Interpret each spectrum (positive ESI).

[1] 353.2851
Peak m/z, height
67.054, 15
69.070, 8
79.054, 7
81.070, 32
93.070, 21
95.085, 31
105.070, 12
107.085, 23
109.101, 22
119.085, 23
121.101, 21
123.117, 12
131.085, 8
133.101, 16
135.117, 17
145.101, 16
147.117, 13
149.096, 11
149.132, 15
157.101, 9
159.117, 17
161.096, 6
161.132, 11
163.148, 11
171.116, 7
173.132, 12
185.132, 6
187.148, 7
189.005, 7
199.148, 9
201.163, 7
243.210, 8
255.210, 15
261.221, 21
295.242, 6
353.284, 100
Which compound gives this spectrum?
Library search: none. No formula scored well. Small ions: 173.132 C13H17+, 171.116 C13H15+, 163.148 C12H19+, 161.132 C12H17+, 159.117 C12H15+, 157.101 C12H13+, 149.132 C11H17+, 149.096 C10H13O+, 147.117 C11H15+, 145.101 C11H13+, 135.117 C10H15+, 133.101 C10H13+, 131.085 C10H11+, 123.117 C9H15+, 119.085 C9H11+, 109.101 C8H13+, 107.085 C8H11+, 105.070 C8H9+, 95.085 C7H11+, 93.070 C7H9+, 81.070 C6H9+, 79.054 C6H7+, 69.070 C5H9+, 67.054 C5H7+. RT 6.3 min.

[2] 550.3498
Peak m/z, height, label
107.049, 1, C7H7O+
177.088, 1, C9H14NaO2+
207.098, 1, C10H16NaO3+
341.244, 11, C21H34NaO2+
342.247, 1, 
550.350, 100, C32H49NNaO5+ (precursor)
Identity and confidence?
C32H49NNaO5+; most likely C32H49NO5 as [M+Na]+. No structure assigned. This ion alone may not settle the call. RT 6.3 min.

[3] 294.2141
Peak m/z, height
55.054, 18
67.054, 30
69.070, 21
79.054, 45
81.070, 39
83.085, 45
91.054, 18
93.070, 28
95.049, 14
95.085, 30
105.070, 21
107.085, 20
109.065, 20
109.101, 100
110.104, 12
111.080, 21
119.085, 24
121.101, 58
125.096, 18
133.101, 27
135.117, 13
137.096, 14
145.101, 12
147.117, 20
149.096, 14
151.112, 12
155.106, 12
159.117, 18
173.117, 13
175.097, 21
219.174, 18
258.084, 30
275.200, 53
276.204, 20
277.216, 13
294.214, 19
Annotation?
Composition C18H29O3+; not identified further. What was isolated is the M+1 isotope of that ion. RT 6.4 min.

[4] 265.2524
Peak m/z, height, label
55.054, 13, C4H7+
57.070, 14, C4H9+
67.054, 21, C5H7+
69.070, 34, C5H9+
71.086, 10, C5H11+
79.054, 8, C6H7+
81.070, 34, C6H9+
83.049, 12, C5H7O+
83.085, 34, C6H11+
85.065, 4, C5H9O+
85.101, 5, C6H13+
93.070, 15, C7H9+
95.085, 43, C7H11+
97.065, 10, C6H9O+
97.101, 30, C7H13+
107.085, 16, C8H11+
109.101, 26, C8H13+
111.080, 8, C7H11O+
111.117, 13, C8H15+
121.101, 42, 
123.117, 12, C9H15+
135.117, 37, C10H15+
137.132, 6, C10H17+
139.039, 33, 
139.075, 4, 
149.060, 7, 
149.132, 18, C11H17+
151.148, 7, C11H19+
163.148, 7, C12H19+
165.164, 5, C12H21+
168.078, 50, 
177.164, 4, C13H21+ (loss of C5H12O)
203.106, 34, 
247.096, 11, 
247.242, 36, C18H31+ (loss of H2O)
265.252, 100, C18H33O+ (precursor)
What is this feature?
Composition C18H33O+; not identified further. RT 6.4 min.

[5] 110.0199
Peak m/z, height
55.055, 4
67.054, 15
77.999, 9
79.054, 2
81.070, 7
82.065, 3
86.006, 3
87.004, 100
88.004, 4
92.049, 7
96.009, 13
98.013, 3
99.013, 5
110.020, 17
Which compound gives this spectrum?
Reads as magnesium adduct ion (MgC2H4N3O+). This scan alone may not settle the call. RT 6.4 min.

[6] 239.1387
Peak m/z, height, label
81.070, 3, 
109.065, 3, 
125.023, 4, C6H5O3+
125.060, 3, 
137.060, 9, C8H9O2+
139.039, 3, 
139.075, 2, 
142.050, 4, C6H8NO3+ (loss of C6H11N)
153.091, 10, C9H13O2+ (loss of C3H6N2O)
180.102, 3, 
181.086, 6, C10H13O3+ (loss of C2H6N2)
197.081, 27, 
198.086, 7, 
198.112, 100, C10H16NO3+ (loss of C2H3N)
199.115, 5, 
What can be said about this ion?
Best ion formula, uncertain: C12H19N2O3+. RT 6.4 min.

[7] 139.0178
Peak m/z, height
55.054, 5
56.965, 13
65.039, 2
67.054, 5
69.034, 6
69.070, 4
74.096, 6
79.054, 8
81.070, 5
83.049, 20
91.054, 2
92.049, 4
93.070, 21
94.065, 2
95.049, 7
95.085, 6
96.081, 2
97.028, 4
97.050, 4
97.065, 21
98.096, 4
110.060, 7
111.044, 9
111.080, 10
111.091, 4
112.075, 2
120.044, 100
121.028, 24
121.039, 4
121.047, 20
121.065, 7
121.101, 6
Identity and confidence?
Reads as calcium adduct ion (CaC4H7N2O+). This scan alone may not settle the call. RT 6.5 min.

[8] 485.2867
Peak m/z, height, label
57.034, 3, 
57.070, 12, C4H9+
67.054, 2, 
69.070, 4, C5H9+
71.086, 11, C5H11+
81.070, 5, C6H9+
83.085, 5, C6H11+
85.101, 8, C6H13+
89.060, 5, C4H9O2+
95.085, 7, C7H11+
97.101, 3, 
98.984, 5, H4O4P+
109.101, 4, 
123.117, 3, 
133.086, 3, 
146.982, 8, 
155.010, 13, C3H8O5P+
156.138, 6, 
170.154, 6, 
173.021, 3, 
239.237, 2, 
313.273, 100, C19H37O3+
314.277, 11, 
339.288, 3, 
449.267, 6, C22H42O7P+ (loss of 2 H2O)
Identity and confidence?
Tentatively the lipid LPG 16:0 (C22H45O9P, [M+H]+). RT 6.5 min.

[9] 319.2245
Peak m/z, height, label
57.070, 3, C4H9+
60.045, 8, 
67.054, 1, C5H7+
69.070, 1, C5H9+
71.085, 2, C5H11+
81.070, 2, C6H9+
83.085, 1, C6H11+
85.101, 2, C6H13+
89.060, 8, 
93.070, 1, C7H9+
95.085, 3, C7H11+
97.065, 1, C6H9O+
97.101, 1, C7H13+
107.086, 2, C8H11+
109.101, 2, C8H13+
121.101, 1, 
131.085, 1, C10H11+
133.086, 1, 
135.080, 1, C9H11O+
145.101, 1, C11H13+
147.117, 1, C11H15+
151.096, 2, 
159.044, 1, 
160.052, 2, 
177.127, 2, C12H17O+
243.210, 2, C18H27+ (loss of H5NaO3)
261.221, 2, C18H29O+ (loss of H3NaO2)
273.086, 1, 
273.221, 1, 
278.175, 2, 
279.232, 1, C18H31O2+ (loss of HNaO)
282.280, 1, 
300.289, 1, 
301.084, 1, 
301.216, 2, 
319.222, 100, C18H32NaO3+ (precursor)
What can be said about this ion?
Composition C18H32NaO3+; not identified further. This ion alone may not settle the call. RT 6.5 min.

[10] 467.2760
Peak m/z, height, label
55.055, 2, 
57.034, 4, C3H5O+
57.070, 23, C4H9+
58.065, 3, 
67.054, 5, C5H7+
69.070, 6, C5H9+
71.086, 20, C5H11+
81.070, 9, C6H9+
83.085, 9, C6H11+
85.101, 14, C6H13+
89.060, 4, 
95.085, 16, C7H11+
97.101, 5, C7H13+
98.984, 12, H4O4P+
109.101, 9, C8H13+
123.117, 4, C9H15+
137.000, 4, C3H6O4P+
137.132, 2, 
155.010, 55, C3H8O5P+
229.047, 2, 
239.236, 5, C16H31O+
275.125, 4, 
313.273, 100, C19H37O3+
314.277, 11, 
393.241, 2, 
449.266, 11, C22H42O7P+ (loss of H2O)
450.267, 2, 
Annotation?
Best ion formula, uncertain: C22H44O8P+. Likely class: Glycerophospholipids. RT 6.5 min.

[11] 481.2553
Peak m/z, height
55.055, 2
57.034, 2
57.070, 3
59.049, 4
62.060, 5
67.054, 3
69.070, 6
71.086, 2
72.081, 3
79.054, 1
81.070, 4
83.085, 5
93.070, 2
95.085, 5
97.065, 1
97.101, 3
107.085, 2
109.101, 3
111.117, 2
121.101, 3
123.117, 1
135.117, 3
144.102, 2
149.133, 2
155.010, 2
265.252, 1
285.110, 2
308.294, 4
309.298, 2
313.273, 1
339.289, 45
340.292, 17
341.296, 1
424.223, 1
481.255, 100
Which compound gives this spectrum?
Composition C27H38NaO6+; not identified further. This ion alone may not settle the call. RT 6.5 min.

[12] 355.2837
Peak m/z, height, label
55.054, 15, C4H7+
57.070, 33, C4H9+
67.054, 54, C5H7+
69.070, 40, C5H9+
71.086, 30, C5H11+
81.070, 100, C6H9+
83.085, 39, C6H11+
93.070, 27, C7H9+
95.085, 97, C7H11+
97.101, 32, C7H13+
107.085, 30, C8H11+
109.101, 70, C8H13+
119.085, 23, C9H11+
121.101, 46, 
123.117, 41, C9H15+
133.101, 28, C10H13+
135.117, 28, C10H15+
137.132, 21, C10H17+
147.117, 22, C11H15+
149.132, 26, C11H17+
151.148, 13, C11H19+
161.132, 27, C12H17+
163.148, 23, C12H19+
165.091, 14, C10H13O2+
165.164, 14, C12H21+
175.148, 22, C13H19+
182.117, 60, 
200.128, 64, 
224.128, 22, 
242.138, 29, 
245.226, 76, C18H29+
263.237, 83, C18H31O+ (loss of C3H8O3)
312.253, 48, 
313.256, 16, 
315.193, 17, 
337.273, 54, C21H37O3+ (loss of H2O)
What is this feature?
C21H39O4+; most likely C21H38O4 as [M+H]+. No structure assigned. RT 6.5 min.

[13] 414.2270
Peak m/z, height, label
55.055, 14, C4H7+
58.065, 10, C3H8N+
59.049, 100, C3H7O+
69.070, 10, C5H9+
81.070, 7, C6H9+
95.085, 9, C7H11+
107.086, 7, C8H11+
109.101, 8, C8H13+
115.075, 93, C6H11O2+
119.085, 39, C9H11+
121.101, 9, 
133.101, 6, C10H13+
135.117, 5, C10H15+
145.101, 7, C11H13+
147.116, 6, C11H15+
157.101, 10, C12H13+
159.117, 7, C12H15+
161.081, 15, C7H13O4+
170.117, 13, C9H16NO2+
171.118, 6, 
182.117, 16, C10H16NO2+
183.120, 9, 
214.107, 41, C10H16NO4+
215.110, 16, 
226.159, 23, C16H20N+
251.179, 5, C19H23+
253.195, 34, C19H25+
270.149, 8, C17H20NO2+
271.206, 30, C19H27O+
273.183, 9, 
298.143, 49, C18H20NO3+
299.147, 5, 
312.170, 6, 
395.279, 8, 
396.289, 14, 
414.231, 8, C24H32NO5+ (precursor)
Identity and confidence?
C24H32NO5+; most likely C24H31NO5 as [M+H]+. No structure assigned. RT 6.6 min.

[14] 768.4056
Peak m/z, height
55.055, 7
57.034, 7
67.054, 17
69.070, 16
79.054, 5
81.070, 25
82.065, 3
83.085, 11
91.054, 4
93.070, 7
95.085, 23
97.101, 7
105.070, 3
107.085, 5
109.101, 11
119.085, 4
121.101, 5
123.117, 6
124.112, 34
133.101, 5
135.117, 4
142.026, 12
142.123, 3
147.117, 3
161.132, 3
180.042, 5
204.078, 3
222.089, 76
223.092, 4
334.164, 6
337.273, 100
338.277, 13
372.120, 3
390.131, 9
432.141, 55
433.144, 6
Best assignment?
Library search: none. No formula scored well. Small ions: 124.112 C8H14N+, 123.117 C9H15+, 109.101 C8H13+, 107.085 C8H11+, 97.101 C7H13+, 95.085 C7H11+, 93.070 C7H9+, 83.085 C6H11+, 81.070 C6H9+, 69.070 C5H9+, 67.054 C5H7+, 57.034 C3H5O+, 55.055 C4H7+. RT 6.6 min.

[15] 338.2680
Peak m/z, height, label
55.055, 40, C4H7+
57.034, 37, C3H5O+
57.070, 24, C4H9+
67.054, 74, C5H7+
69.070, 79, C5H9+
71.086, 16, C5H11+
79.054, 19, C6H7+
81.070, 98, C6H9+
83.085, 70, C6H11+
85.101, 9, C6H13+
91.054, 9, C7H7+
93.070, 33, C7H9+
95.085, 100, C7H11+
97.065, 9, C6H9O+
97.101, 47, C7H13+
105.070, 9, C8H9+
107.085, 28, C8H11+
109.065, 13, C7H9O+
109.101, 54, C8H13+
111.080, 9, C7H11O+
111.117, 15, C8H15+
119.085, 11, C9H11+
121.101, 36, 
123.117, 22, C9H15+
133.101, 13, C10H13+
135.117, 28, C10H15+
137.060, 28, C8H9O2+
137.132, 11, C10H17+
147.117, 10, C11H15+
149.132, 16, C11H17+
163.148, 10, C12H19+
165.127, 16, C11H17O+
226.951, 9, 
240.967, 23, 
265.253, 9, C18H33O+ (loss of C2H3NO2)
293.211, 52, C18H29O3+ (loss of C2H7N)
Annotation?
Best ion formula, uncertain: C20H36NO3+. This scan alone may not settle the call. RT 6.6 min.

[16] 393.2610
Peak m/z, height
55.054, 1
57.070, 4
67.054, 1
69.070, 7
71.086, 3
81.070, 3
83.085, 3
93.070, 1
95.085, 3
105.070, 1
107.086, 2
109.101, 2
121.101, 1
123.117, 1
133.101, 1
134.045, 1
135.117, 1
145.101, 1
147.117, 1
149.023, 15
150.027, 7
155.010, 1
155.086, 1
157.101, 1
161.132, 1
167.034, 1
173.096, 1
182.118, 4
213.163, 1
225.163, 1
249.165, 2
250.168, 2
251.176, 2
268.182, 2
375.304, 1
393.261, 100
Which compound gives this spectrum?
Best ion formula, uncertain: C21H38NaO5+. This scan alone may not settle the call. RT 6.6 min.

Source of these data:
Organism or sample type: Alternaria
Mass spectrometer: Q Exactive
Method: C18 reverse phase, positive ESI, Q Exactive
Time: 3 weeks
Extract: ethyl acetate
Material: fungal culture extract
Data set: Chemical and Genetic Fungal Diversity
